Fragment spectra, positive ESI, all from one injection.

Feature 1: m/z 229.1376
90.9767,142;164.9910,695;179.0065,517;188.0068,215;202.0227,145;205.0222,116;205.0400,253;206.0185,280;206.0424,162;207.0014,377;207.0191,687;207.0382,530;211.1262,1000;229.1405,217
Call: Losses from the precursor: H2O to 211.1262. It comes off at 11.8 min.

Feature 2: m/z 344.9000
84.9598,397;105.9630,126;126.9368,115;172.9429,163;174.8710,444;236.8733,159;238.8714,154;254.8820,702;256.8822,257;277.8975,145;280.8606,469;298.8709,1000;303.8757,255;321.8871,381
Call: Reads as inorganic or metal-containing ion. (p = 0.65). It comes off at 11.9 min.

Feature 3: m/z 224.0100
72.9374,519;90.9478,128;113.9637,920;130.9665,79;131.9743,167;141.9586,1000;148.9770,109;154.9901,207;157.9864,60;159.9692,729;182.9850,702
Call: Reads as inorganic or metal-containing ion. (p = 0.80). It comes off at 9.7 min.

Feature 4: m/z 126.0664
58.0657,50 <C3H8N+ (loss of C2N2O)>;59.0609,130 <C2H7N2+ (loss of C3HNO)>;69.0339,48 <C4H5O+ (loss of CH3N3)>;83.0605,120 <C4H7N2+ (loss of HNCO)>;84.0446,454 <C4H6NO+ (loss of CH2N2)>;84.0558,1000 <C3H6N3+ (loss of C2H2O)>;84.0809,55;85.0398,75 <C3H5N2O+ (loss of C2H3N)>;85.0591,62;85.0762,136;97.0760,103;107.0605,60;108.0637,51;126.0660,288 <C5H8N3O+ precursor>
Call: Ion formula probably C5H8N3O+. Possibly formed in the source. (p = 0.81). It comes off at 11.8 min.

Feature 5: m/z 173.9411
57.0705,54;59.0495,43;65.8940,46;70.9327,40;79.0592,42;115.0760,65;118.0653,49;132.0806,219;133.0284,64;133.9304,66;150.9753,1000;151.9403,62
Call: No annotation. It comes off at 11.5 min.

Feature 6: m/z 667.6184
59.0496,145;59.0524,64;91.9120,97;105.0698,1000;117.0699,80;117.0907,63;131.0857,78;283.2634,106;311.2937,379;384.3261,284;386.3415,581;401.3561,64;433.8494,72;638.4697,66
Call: By mass alone: 131.0857 C10H11+, 117.0699 C9H9+, 105.0698 C8H9+, 59.0496 C3H7O+. It comes off at 10.1 min.

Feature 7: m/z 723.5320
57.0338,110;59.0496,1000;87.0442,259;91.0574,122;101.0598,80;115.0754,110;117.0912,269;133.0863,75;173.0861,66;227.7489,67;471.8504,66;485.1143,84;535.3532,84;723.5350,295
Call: By mass alone: 133.0863 C6H13O3+, 117.0912 C6H13O2+, 115.0754 C6H11O2+, 101.0598 C5H9O2+, 87.0442 C4H7O2+, 59.0496 C3H7O+, 57.0338 C3H5O+. It comes off at 9.5 min.

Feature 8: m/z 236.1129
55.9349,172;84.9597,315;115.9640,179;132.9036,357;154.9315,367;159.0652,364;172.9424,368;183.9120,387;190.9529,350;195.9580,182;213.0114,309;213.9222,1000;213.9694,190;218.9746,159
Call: Reads as inorganic or metal-containing ion. This scan alone may not settle the call. (p = 0.78). It comes off at 12.3 min.

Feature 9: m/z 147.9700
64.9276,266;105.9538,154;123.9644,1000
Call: Reads as inorganic or metal-containing ion. (p = 0.80). It comes off at 12.1 min.

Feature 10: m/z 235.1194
73.0287,1000 <C3H5O2+>;124.0868,550 <C6H10N3+>;125.0821,208 <C5H9N4+>;134.0713,234 <C7H8N3+>;152.0820,309 <C7H10N3O+ (loss of C4H5NO)>;175.0983,213 <C9H11N4+ (loss of C2H4O2)>;176.0814,461 <C9H10N3O+ (loss of C2H5NO)>;188.0914,233;189.8812,493;193.0716,211 <C8H9N4O2+ (loss of C3H6)>;193.1082,554 <C9H13N4O+ (loss of C2H2O)>;212.8973,607;213.0119,489;235.1205,508 <C11H15N4O2+ precursor>
Call: Ion formula probably C11H15N4O2+. This ion alone may not settle the call. (p = 0.63). It comes off at 11.7 min.

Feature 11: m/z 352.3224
57.0704,196 <C4H9+>;69.0701,311 <C5H9+>;71.0857,216 <C5H11+>;81.0702,1000 <C6H9+>;85.0284,214 <C4H5O2+>;86.0965,204 <C5H12N+>;95.0855,880 <C7H11+>;97.1014,284 <C7H13+>;109.1012,446 <C8H13+>;121.1015,246 <C9H13+>;123.1169,262 <C9H15+>;135.1169,235 <C10H15+>;229.8490,203;335.2927,785
Call: Ion formula probably C22H42NO2+. The call may need more than this one scan. (p = 0.59). It comes off at 9.6 min.

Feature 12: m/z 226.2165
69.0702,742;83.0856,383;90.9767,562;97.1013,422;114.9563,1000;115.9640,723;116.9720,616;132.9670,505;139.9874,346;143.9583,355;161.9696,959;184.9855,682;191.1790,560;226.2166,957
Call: Ion formula C14H28NO+; adduct and structure open. Much of the strong signal is not assigned to this ion. It comes off at 9.1 min.

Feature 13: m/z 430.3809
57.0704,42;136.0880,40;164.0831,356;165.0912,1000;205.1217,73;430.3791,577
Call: Tentative formulas, best first: C25H53NO2P+ 0.16. It comes off at 9.7 min.

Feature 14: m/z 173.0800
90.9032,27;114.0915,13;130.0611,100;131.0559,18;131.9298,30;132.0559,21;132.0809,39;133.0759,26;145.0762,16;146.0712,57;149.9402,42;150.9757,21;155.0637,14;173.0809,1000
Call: Unknown. It comes off at 11.7 min.

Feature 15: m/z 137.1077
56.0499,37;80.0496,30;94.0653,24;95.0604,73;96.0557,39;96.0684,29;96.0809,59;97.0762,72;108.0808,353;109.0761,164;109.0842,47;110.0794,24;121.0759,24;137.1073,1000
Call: Losses from the precursor: C2H4 to 109.0761, C3H6 to 95.0604. Tentative formulas, best first: C8H13N2+ 0.72. If right, neutral C8H12N2, [M+H]+. Assuming C8H13N2+: fragment formulas: 121.0759 C7H9N2+, 109.0761 C6H9N2+, 108.0808 C7H10N+, 97.0762 C5H9N2+, 96.0809 C6H10N+, 95.0604 C5H7N2+, 94.0653 C6H8N+, 80.0496 C5H6N+, 56.0499 C3H6N+. It comes off at 11.8 min.

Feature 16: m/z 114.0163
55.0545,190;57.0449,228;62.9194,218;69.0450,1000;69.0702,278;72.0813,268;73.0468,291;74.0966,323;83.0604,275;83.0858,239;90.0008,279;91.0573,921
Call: No confident match or formula. It comes off at 10.3 min.

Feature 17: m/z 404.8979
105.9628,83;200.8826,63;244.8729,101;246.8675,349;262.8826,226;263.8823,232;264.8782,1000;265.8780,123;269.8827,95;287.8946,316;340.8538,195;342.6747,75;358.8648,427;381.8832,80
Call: Reads as inorganic or metal-containing ion. (p = 0.80). It comes off at 11.9 min.

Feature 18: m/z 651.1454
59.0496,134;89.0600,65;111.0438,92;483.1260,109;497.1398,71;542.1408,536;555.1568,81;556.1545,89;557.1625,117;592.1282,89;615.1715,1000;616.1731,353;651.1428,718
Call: By mass alone: 89.0600 C4H9O2+, 59.0496 C3H7O+. It comes off at 8.5 min.

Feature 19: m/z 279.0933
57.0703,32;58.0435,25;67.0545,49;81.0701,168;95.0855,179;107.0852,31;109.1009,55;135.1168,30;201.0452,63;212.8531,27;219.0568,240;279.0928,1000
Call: Ion formula C18H16OP+; adduct and structure open. It comes off at 9.5 min.

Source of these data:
Source: Mus musculus
Acquired on: Q Exactive
Run details: health: healthy; extract: methanol-water (4:1); treatment: control (no sleep deprivation); method: C18 reverse phase, positive mode, Q Exactive; strain: C57BL/6N; material: serum
Data set: ONR Primary - plasma
